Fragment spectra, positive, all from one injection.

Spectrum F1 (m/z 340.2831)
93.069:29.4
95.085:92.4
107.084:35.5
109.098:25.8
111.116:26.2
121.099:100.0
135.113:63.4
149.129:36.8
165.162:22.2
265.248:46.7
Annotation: Ion C20H38NO3+, likely [M+H]+ of C20H37NO3; structure open. Much of the strong signal is not assigned to this ion. Eluted at 545 s.

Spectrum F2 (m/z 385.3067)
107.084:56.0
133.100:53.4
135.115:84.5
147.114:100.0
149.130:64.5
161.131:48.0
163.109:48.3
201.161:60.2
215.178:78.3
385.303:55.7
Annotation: Ranked ion formulas (unconfirmed): C21H41N2O4+ (score 0.47, explains 87%). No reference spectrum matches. Eluted at 554 s.

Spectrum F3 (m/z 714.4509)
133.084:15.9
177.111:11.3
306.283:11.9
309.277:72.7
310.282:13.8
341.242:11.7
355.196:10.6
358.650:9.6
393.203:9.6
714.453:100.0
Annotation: Formula: undetermined. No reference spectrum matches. Eluted at 699 s.

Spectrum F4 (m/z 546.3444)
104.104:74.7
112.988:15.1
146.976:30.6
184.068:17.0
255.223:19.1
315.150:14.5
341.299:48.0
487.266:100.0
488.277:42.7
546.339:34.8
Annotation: Losses from the precursor: C3H9N to 487.266. Formula: undetermined. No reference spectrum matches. Eluted at 607 s.

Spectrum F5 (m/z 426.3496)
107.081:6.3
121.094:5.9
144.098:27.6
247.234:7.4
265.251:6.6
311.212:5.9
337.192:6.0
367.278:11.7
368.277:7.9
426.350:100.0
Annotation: Losses from the precursor: C3H9N to 367.278. Formula: undetermined. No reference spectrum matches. Eluted at 588 s.

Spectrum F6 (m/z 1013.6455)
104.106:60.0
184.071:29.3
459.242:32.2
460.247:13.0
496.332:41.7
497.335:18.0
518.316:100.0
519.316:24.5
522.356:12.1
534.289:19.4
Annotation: Ion formula probably C48H100N2NaO14P2+. Another ion of the same compound would help confirm this. Confidence 0.81. Eluted at 552 s.
Peak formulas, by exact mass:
104.106 C5H14NO+

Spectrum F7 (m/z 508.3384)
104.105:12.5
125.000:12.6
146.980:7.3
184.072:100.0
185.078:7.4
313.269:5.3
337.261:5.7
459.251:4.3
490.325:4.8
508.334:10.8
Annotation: Probably LPC 17:1 or its isomer PC O-17:1, C25H50NO7P, as [M+H]+. Confidence 0.73. Eluted at 538 s.
Peak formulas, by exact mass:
104.105 C5H14NO+
125.000 C2H6O4P+
184.072 C5H15NO4P+
490.325 C25H49NO6P+ loss of H2O
508.334 C25H51NO7P+ precursor

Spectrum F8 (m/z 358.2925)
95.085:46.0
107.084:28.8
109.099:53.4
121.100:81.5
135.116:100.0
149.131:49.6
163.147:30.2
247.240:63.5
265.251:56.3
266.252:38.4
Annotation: Ion formula probably C20H40NO4+. Confidence 0.60. Eluted at 545 s.
Peak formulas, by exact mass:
95.085 C7H11+
107.084 C8H11+
109.099 C8H13+
121.100 C9H13+
135.116 C10H15+
149.131 C11H17+
163.147 C12H19+
247.240 C18H31+
265.251 C18H33O+ loss of C2H7NO3

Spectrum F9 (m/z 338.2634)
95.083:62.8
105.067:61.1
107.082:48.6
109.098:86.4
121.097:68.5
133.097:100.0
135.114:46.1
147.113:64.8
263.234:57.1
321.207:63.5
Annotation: Formula: undetermined. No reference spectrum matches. Eluted at 621 s.

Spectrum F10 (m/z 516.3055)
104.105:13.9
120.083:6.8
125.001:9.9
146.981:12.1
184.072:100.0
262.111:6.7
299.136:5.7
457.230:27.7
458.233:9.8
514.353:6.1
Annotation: Ion formula probably C26H47NO7P+. Class: Glycerophospholipids. Confidence 0.54. Eluted at 518 s.
Peak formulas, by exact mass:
104.105 C5H14NO+
184.072 C5H15NO4P+
457.230 C23H38O7P+ loss of C3H9N

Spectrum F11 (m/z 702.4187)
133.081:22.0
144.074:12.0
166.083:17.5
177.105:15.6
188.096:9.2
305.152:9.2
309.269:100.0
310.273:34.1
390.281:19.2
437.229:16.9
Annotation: Formula: undetermined. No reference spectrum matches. Eluted at 673 s.

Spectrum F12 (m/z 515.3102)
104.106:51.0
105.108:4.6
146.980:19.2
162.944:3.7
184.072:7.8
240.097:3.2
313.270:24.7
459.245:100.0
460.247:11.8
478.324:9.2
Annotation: Losses from the precursor: C4H8 to 459.245. By mass alone: 104.106 C5H14NO+. Commonly read as 104.106 (choline), though other structures fit. Formula: undetermined. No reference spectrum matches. Eluted at 549 s.

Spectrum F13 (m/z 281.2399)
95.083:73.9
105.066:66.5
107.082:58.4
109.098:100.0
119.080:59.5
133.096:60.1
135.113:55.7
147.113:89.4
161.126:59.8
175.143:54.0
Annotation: Formula: undetermined. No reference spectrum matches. Eluted at 578 s.

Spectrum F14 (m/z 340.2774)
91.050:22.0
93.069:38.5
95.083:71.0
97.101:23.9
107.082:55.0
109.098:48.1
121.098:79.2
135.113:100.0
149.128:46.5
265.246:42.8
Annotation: Losses from the precursor: C2H5NO2 to 265.246. By mass alone: 97.101 C7H13+. Formula: undetermined. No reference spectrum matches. Eluted at 666 s.

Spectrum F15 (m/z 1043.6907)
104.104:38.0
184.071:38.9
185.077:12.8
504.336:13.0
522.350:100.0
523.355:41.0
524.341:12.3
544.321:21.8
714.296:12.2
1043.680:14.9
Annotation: Ion formula probably C52H105N2O14P2+. A better scan would help confirm this. Much of the strong signal is not assigned to this ion. Eluted at 566 s.

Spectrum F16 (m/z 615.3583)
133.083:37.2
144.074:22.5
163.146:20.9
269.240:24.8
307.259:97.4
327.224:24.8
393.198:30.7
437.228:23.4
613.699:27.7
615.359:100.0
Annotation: By mass alone: 144.074 C5H10N3O2+. Formula: undetermined. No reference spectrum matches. Eluted at 644 s.

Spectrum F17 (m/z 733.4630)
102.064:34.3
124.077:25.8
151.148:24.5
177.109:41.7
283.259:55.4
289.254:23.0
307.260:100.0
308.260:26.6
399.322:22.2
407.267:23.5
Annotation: By mass alone: 151.148 C11H19+, 102.064 C3H8N3O+. Ranked ion formulas (unconfirmed): C36H61N8O8+ (score 0.12, explains 95%). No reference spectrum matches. Eluted at 657 s.

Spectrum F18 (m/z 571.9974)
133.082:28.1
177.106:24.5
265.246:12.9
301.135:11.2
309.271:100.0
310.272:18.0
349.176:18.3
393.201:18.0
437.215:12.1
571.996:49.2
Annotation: Formula: undetermined. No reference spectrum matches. Eluted at 686 s.

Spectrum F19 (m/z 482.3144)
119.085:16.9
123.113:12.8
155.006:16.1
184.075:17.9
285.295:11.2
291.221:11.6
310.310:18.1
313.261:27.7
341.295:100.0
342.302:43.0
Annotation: Losses from the precursor: C2H8NO4P to 341.295. Formula: undetermined. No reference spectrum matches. Eluted at 601 s.

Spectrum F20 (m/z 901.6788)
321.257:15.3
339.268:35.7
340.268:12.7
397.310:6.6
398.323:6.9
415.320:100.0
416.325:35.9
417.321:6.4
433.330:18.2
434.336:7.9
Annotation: Ion formula probably C54H93O10+. Confidence 0.77. Eluted at 515 s.
Peak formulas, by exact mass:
321.257 C24H33+
339.268 C24H35O+
397.310 C27H41O2+
415.320 C27H43O3+
417.321 C23H45O6+
433.330 C27H45O4+

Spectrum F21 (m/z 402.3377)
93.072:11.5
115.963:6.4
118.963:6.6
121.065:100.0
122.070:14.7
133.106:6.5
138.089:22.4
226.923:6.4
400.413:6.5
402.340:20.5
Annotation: Ion C26H44NO2+, likely [M+H]+ of C26H43NO2; structure open. Confidence 0.86. Eluted at 726 s.
Peak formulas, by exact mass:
121.065 C8H9O+
138.089 C8H12NO+

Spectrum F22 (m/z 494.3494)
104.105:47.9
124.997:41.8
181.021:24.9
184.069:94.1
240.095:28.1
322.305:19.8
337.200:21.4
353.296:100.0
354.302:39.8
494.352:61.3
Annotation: By mass alone: 104.105 C5H14NO+. Commonly read as 104.105 (choline), though other structures fit. Formula: undetermined. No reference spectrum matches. Eluted at 588 s.

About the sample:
Organisms in the study include: Homo sapiens, Rattus norvegicus
Mass spectrometer: maXis
Preparation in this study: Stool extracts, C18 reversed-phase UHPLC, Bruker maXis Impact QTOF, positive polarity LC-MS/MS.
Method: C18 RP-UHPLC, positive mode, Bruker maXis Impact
Material: stool
Project: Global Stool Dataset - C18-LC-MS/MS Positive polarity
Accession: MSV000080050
